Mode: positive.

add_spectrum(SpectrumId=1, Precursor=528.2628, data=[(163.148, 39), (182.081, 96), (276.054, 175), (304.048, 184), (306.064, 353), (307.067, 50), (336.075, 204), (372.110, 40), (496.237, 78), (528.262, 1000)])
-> Neutral losses: CH4O to 496.237. Fragment formulas: 496.237 C25H38NO7S+, 336.075 C12H18NO8S+, 306.064 C11H16NO7S+, 304.048 C11H14NO7S+, 276.054 C10H14NO6S+, 182.081 C9H12NO3+. Tentative composition C26H42NO8S+. (p = 0.65). Retention 437 s.

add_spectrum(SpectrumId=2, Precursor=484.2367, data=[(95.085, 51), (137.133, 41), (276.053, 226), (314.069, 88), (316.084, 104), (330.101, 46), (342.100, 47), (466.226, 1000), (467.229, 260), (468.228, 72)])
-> Neutral losses: H2O to 466.226. Tentative composition C24H38NO7S+. Another ion of the same compound would help confirm this. (p = 0.86). Retention 438 s.

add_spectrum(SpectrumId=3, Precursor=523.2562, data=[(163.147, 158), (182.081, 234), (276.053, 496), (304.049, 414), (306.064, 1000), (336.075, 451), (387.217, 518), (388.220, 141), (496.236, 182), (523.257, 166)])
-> By mass alone: 163.147 C12H19+. Retention 438 s.

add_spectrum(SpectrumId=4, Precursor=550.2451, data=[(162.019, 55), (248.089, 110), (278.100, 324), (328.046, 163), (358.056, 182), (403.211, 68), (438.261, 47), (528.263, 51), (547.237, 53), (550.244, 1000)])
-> Unassigned. Retention 439 s.

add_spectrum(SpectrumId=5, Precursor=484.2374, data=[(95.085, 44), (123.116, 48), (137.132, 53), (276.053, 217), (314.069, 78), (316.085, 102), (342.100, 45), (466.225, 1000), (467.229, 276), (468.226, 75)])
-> Neutral losses: H2O to 466.225. Tentative composition C24H38NO7S+. Another ion of the same compound would help confirm this. (p = 0.73). Retention 439 s.

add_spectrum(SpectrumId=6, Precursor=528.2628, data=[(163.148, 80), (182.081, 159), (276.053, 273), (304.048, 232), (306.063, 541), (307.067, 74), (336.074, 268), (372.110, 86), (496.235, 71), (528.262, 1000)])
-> Neutral losses: CH4O to 496.235. Fragment formulas: 336.074 C12H18NO8S+, 306.063 C11H16NO7S+, 304.048 C11H14NO7S+, 276.053 C10H14NO6S+. Tentative composition C26H42NO8S+. (p = 0.65). Retention 441 s.

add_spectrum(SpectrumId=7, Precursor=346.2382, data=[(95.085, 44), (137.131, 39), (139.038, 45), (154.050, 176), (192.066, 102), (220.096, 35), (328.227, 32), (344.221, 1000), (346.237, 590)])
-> Peaks explained: 192.066 C10H10NO3+, 154.050 C7H8NO3+, 139.038 C7H7O3+, 95.085 C7H11+. Likely formula C21H31NO3 ([M+H]+, ion C21H32NO3+). Retention 442 s.

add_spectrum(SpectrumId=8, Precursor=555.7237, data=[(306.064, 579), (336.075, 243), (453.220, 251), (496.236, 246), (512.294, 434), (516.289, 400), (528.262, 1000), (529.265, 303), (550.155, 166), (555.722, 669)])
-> Not annotated. Retention 443 s.

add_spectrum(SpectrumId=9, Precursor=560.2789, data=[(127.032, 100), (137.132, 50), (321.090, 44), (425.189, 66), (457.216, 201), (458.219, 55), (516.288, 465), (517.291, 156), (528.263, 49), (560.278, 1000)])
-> Neutral losses: CO2 to 516.288. Retention 443 s.

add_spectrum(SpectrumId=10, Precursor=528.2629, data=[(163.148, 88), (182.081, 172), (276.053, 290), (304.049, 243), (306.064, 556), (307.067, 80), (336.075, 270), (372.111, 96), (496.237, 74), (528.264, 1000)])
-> Neutral losses: CH4O to 496.237. Assigned ions: 336.075 C12H18NO8S+, 306.064 C11H16NO7S+, 276.053 C10H14NO6S+. Tentative composition C26H42NO8S+. (p = 0.65). Retention 444 s.

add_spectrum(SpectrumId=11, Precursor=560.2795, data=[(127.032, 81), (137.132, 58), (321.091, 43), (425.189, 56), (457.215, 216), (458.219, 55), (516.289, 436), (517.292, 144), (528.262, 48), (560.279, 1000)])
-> Neutral losses: CO2 to 516.289. Retention 444 s.

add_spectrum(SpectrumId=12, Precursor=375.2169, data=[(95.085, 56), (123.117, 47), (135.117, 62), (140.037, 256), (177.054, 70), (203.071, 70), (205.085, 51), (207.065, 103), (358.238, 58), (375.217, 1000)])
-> By mass alone: 135.117 C10H15+, 123.117 C9H15+, 95.085 C7H11+. Retention 450 s.

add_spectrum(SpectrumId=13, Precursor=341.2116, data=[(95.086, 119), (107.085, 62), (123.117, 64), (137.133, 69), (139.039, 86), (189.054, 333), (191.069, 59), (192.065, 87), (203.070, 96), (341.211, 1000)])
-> Fragment formulas: 203.070 C12H11O3+, 189.054 C11H9O3+, 139.039 C7H7O3+, 95.086 C7H11+. Likely formula C22H28O3 ([M+H]+, ion C22H29O3+). (p = 0.72). Retention 451 s.
Ranked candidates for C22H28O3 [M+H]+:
- Piperochromenoic acid, CC(C)=CCCC(C)=CCCC1(C)C=Cc2cc(C(=O)O)ccc2O1 (0.21)
- CC1CCC2C(C)(C)CCCC2(C)c2c1oc1cc3c(cc21)OCO3 (0.06)
- CC12CCC3C(C)(C)CCCC3(C)C1=Cc1cc3c(cc1O2)OCO3 (0.05)
- CC(C)=CCCC(C)=CCCC1(C)C=Cc2c(O)ccc(C=O)c2O1 (0.05)
- other (0.63)

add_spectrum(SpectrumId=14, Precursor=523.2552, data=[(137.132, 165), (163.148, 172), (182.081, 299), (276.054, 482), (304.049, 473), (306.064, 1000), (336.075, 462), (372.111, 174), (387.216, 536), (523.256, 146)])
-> By mass alone: 163.148 C12H19+. Retention 452 s.

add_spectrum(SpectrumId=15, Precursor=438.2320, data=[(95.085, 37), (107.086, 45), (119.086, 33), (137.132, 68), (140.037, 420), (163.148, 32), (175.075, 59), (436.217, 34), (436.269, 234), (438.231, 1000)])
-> Fragment formulas: 175.075 C11H11O2+, 140.037 C3H10NO3S+. Likely formula C23H35NO5S ([M+H]+, ion C23H36NO5S+). (p = 0.86). Retention 453 s.

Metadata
Organism: Ircinia (sponge)
Preparation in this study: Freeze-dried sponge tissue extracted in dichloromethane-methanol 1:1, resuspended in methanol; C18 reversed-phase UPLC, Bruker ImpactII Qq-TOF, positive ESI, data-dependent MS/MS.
Setting: Solomon Islands
Extract: dichloromethane-methanol (1:1)
Material: frozen sponge tissue
Method: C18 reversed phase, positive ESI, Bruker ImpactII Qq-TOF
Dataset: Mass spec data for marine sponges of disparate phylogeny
